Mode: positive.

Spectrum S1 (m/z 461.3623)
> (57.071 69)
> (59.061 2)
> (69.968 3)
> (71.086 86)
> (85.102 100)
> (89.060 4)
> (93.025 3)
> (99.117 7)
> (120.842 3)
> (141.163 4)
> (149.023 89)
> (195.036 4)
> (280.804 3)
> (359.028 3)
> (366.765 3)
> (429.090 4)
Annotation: Tentatively CC(C)CCCCCCCCOC(=O)c1ccccc1C(=O)OCCCCCCCC(C)C or a related isomer (C29H48O4, [M+H]+). (p = 0.51). It comes off at 17.3 min.
Peak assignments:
  m/z 57.071 C4H9+
  m/z 71.086 C5H11+
  m/z 85.102 C6H13+
  m/z 99.117 C7H15+
  m/z 141.163 C10H21+
  m/z 149.023 C8H5O3+
Structure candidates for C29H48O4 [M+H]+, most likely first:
  CC(C)CCCCCCCCOC(=O)c1ccccc1C(=O)OCCCCCCCC(C)C (0.16)
  1-O-decyl 2-O-undecyl benzene-1,2-dicarboxylate, CCCCCCCCCCCOC(=O)c1ccccc1C(=O)OCCCCCCCCCC (0.08)
  CC(C)CCCCCCCCCCOC(=O)c1ccccc1C(=O)OCCCCCC(C)C (0.05)
  1-O-decyl 2-O-(9-methyldecyl) benzene-1,2-dicarboxylate, CCCCCCCCCCOC(=O)c1ccccc1C(=O)OCCCCCCCCC(C)C (0.04)
  2-O-(8-methylnonyl) 1-O-undecyl benzene-1,2-dicarboxylate, CCCCCCCCCCCOC(=O)c1ccccc1C(=O)OCCCCCCCC(C)C (0.03)
  none of these (0.64)

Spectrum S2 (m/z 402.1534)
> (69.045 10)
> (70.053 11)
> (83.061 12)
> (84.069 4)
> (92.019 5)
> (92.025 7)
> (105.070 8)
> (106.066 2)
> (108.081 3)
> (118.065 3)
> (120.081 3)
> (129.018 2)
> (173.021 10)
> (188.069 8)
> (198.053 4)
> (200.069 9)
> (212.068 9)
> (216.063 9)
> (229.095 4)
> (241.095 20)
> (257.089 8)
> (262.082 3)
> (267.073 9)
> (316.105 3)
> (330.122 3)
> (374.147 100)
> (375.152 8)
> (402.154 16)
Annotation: Fragments with one fitting formula: 105.070 C8H9+, 92.025 C4H2N3+, 83.061 C4H7N2+, 69.045 C3H5N2+. No formula scored well. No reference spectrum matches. It comes off at 17.3 min.

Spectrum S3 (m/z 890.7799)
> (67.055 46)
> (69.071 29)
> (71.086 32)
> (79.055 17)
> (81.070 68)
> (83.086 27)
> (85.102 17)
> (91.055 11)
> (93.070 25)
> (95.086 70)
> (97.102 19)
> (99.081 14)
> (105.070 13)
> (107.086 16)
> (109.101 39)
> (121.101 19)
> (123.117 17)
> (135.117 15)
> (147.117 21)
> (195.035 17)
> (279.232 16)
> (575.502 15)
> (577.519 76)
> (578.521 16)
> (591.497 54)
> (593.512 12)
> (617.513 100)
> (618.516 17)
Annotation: Composition C55H104NO7+; not identified further. Likely class: Glycerolipids. This scan alone may not settle the call. (p = 0.96). It comes off at 17.4 min.
Peak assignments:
  m/z 67.055 C5H7+
  m/z 69.071 C5H9+
  m/z 71.086 C5H11+
  m/z 79.055 C6H7+
  m/z 81.070 C6H9+
  m/z 83.086 C6H11+
  m/z 85.102 C6H13+
  m/z 91.055 C7H7+
  m/z 93.070 C7H9+
  m/z 95.086 C7H11+
  m/z 97.102 C7H13+
  m/z 99.081 C6H11O+
  m/z 105.070 C8H9+
  m/z 107.086 C8H11+
  m/z 109.101 C8H13+
  m/z 121.101 C9H13+
  m/z 123.117 C9H15+
  m/z 135.117 C10H15+
  m/z 147.117 C11H15+
  m/z 279.232 C18H31O2+
  m/z 577.519 C37H69O4+

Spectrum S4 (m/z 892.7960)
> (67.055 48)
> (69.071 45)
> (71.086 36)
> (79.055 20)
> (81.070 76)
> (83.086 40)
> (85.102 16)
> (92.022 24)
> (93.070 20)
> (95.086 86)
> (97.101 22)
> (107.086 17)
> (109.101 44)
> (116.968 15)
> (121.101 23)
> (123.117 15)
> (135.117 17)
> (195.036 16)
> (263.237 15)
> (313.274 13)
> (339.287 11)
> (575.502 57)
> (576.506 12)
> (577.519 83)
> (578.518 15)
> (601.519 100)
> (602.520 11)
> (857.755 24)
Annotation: Best ion formula, uncertain: C55H106NO7+. (p = 0.81). It comes off at 17.3 min.
Peak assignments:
  m/z 67.055 C5H7+
  m/z 69.071 C5H9+
  m/z 71.086 C5H11+
  m/z 79.055 C6H7+
  m/z 81.070 C6H9+
  m/z 83.086 C6H11+
  m/z 85.102 C6H13+
  m/z 93.070 C7H9+
  m/z 95.086 C7H11+
  m/z 97.101 C7H13+
  m/z 107.086 C8H11+
  m/z 109.101 C8H13+
  m/z 121.101 C9H13+
  m/z 123.117 C9H15+
  m/z 135.117 C10H15+
  m/z 313.274 C19H37O3+
  m/z 577.519 C37H69O4+

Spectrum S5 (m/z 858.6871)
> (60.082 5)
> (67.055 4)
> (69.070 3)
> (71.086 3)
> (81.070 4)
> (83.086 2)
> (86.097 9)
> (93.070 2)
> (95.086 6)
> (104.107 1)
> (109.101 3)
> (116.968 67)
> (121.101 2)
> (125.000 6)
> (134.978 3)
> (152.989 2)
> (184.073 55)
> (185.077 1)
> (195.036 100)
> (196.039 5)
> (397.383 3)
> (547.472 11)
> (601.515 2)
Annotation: Fragments with one fitting formula: 95.086 C7H11+, 86.097 C5H12N+. No formula scored well. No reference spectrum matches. It comes off at 17.3 min.

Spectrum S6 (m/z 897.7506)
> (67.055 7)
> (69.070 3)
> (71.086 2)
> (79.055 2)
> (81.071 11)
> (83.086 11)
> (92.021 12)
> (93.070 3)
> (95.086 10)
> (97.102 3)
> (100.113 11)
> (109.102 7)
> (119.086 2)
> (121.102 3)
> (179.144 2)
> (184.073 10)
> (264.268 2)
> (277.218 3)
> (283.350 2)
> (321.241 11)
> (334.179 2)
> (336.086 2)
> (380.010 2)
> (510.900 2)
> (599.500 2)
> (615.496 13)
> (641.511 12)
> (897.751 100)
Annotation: Fragments with one fitting formula: 121.102 C9H13+, 119.086 C9H11+, 109.102 C8H13+, 100.113 C6H14N+, 97.102 C7H13+, 95.086 C7H11+, 93.070 C7H9+, 83.086 C6H11+, 81.071 C6H9+, 79.055 C6H7+, 69.070 C5H9+, 67.055 C5H7+. No formula scored well. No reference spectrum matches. It comes off at 17.3 min.

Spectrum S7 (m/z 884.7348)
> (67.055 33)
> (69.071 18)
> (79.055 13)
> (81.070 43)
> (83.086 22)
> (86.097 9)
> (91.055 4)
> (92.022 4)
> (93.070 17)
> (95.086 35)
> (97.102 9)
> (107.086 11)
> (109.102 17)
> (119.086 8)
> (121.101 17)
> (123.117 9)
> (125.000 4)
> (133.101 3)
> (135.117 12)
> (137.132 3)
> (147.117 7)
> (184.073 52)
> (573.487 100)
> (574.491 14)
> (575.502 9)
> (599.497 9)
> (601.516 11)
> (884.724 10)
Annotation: Fragments with one fitting formula: 147.117 C11H15+, 123.117 C9H15+, 121.101 C9H13+, 119.086 C9H11+, 109.102 C8H13+, 107.086 C8H11+, 97.102 C7H13+, 95.086 C7H11+, 93.070 C7H9+, 86.097 C5H12N+, 83.086 C6H11+, 81.070 C6H9+, 79.055 C6H7+, 69.071 C5H9+. No formula scored well. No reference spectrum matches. It comes off at 17.3 min.

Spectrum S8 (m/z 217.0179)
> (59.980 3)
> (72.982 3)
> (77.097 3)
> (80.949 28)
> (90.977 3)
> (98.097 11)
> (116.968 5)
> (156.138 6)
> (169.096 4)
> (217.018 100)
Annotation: Likely inorganic or metal-containing ion. This scan alone may not settle the call. (p = 0.78). It comes off at 17.4 min.

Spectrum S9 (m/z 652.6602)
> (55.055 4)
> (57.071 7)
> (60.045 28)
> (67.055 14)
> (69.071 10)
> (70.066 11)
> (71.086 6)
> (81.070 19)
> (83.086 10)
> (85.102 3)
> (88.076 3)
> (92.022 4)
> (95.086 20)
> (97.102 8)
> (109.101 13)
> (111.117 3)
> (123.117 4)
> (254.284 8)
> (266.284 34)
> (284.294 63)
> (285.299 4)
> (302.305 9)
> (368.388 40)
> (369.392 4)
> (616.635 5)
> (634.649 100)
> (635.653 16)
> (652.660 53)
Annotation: Likely the lipid Cer 42:0;O2 (C42H85NO3, [M+H]+). It comes off at 17.3 min.

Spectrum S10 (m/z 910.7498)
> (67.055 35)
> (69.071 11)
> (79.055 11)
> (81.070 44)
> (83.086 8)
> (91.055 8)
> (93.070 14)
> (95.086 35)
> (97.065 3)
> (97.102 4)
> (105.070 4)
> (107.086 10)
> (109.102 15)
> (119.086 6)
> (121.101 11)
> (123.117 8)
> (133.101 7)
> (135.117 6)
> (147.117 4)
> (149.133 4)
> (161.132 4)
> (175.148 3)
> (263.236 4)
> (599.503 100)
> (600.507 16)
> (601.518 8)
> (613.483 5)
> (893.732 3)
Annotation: Composition C57H100NO7+; not identified further. (p = 0.90). It comes off at 17.4 min.
Peak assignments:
  m/z 67.055 C5H7+
  m/z 69.071 C5H9+
  m/z 79.055 C6H7+
  m/z 81.070 C6H9+
  m/z 83.086 C6H11+
  m/z 91.055 C7H7+
  m/z 93.070 C7H9+
  m/z 95.086 C7H11+
  m/z 97.102 C7H13+
  m/z 105.070 C8H9+
  m/z 107.086 C8H11+
  m/z 109.102 C8H13+
  m/z 119.086 C9H11+
  m/z 121.101 C9H13+
  m/z 123.117 C9H15+
  m/z 133.101 C10H13+
  m/z 135.117 C10H15+
  m/z 613.483 C39H65O5+

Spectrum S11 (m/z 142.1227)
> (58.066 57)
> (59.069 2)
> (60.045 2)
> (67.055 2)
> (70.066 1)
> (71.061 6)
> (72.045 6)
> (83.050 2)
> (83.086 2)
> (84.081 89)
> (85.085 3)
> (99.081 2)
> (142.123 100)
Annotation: Ion C8H16NO+, likely [M+H]+ of C8H15NO; structure open. (p = 0.72). It comes off at 17.3 min.
Peak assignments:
  m/z 58.066 C3H8N+ (C5H8O lost)
  m/z 72.045 C3H6NO+ (C5H10 lost)
  m/z 84.081 C5H10N+ (C3H6O lost)
  m/z 142.123 C8H16NO+ (precursor)

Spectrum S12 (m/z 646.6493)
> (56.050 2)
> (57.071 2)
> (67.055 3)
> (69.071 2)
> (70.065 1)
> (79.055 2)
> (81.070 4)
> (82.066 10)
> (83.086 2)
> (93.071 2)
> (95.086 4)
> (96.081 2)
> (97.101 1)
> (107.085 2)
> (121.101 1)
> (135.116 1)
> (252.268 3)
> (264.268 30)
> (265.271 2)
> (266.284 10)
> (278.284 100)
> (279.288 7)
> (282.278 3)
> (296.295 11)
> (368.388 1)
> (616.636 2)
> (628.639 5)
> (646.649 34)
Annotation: Composition C43H84NO2+; not identified further. It comes off at 17.3 min.

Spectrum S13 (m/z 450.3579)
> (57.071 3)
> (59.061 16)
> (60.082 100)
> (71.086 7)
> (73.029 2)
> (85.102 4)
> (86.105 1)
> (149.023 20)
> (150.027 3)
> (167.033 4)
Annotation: Best ion formula, uncertain: C27H48NO4+. Another ion of the same compound would help confirm this. (p = 0.68). It comes off at 17.3 min.
Peak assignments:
  m/z 71.086 C5H11+
  m/z 149.023 C8H5O3+

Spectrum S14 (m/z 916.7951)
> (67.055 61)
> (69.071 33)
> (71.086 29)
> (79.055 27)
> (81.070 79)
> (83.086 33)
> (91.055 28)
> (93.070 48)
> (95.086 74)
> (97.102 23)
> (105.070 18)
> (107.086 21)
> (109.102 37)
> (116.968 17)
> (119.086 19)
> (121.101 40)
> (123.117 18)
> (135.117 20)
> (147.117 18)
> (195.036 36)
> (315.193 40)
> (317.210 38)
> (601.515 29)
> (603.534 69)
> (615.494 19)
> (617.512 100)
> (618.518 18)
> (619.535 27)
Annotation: Best ion formula, uncertain: C57H106NO7+. (p = 0.81). It comes off at 17.4 min.
Peak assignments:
  m/z 67.055 C5H7+
  m/z 69.071 C5H9+
  m/z 71.086 C5H11+
  m/z 79.055 C6H7+
  m/z 81.070 C6H9+
  m/z 83.086 C6H11+
  m/z 91.055 C7H7+
  m/z 93.070 C7H9+
  m/z 95.086 C7H11+
  m/z 97.102 C7H13+
  m/z 105.070 C8H9+
  m/z 107.086 C8H11+
  m/z 109.102 C8H13+
  m/z 119.086 C9H11+
  m/z 121.101 C9H13+
  m/z 123.117 C9H15+
  m/z 135.117 C10H15+
  m/z 147.117 C11H15+

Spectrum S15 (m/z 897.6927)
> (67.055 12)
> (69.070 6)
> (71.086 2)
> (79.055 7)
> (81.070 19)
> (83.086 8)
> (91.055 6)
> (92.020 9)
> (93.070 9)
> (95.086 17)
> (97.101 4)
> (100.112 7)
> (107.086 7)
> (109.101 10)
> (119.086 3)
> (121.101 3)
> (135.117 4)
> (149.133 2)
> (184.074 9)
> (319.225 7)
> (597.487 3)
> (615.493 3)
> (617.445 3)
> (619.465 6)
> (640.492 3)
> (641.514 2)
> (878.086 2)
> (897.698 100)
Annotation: Fragments with one fitting formula: 149.133 C11H17+, 135.117 C10H15+, 119.086 C9H11+, 109.101 C8H13+, 107.086 C8H11+, 100.112 C6H14N+, 97.101 C7H13+, 95.086 C7H11+, 93.070 C7H9+, 91.055 C7H7+, 83.086 C6H11+, 81.070 C6H9+, 79.055 C6H7+, 71.086 C5H11+, 69.070 C5H9+, 67.055 C5H7+. Commonly read as 91.055 (benzyl or tropylium), though other structures fit. No formula scored well. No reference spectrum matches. It comes off at 17.4 min.

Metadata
MS platform: Q-Exactive MS
Study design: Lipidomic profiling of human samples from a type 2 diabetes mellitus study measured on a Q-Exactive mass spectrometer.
Run type: pooled QC
Project: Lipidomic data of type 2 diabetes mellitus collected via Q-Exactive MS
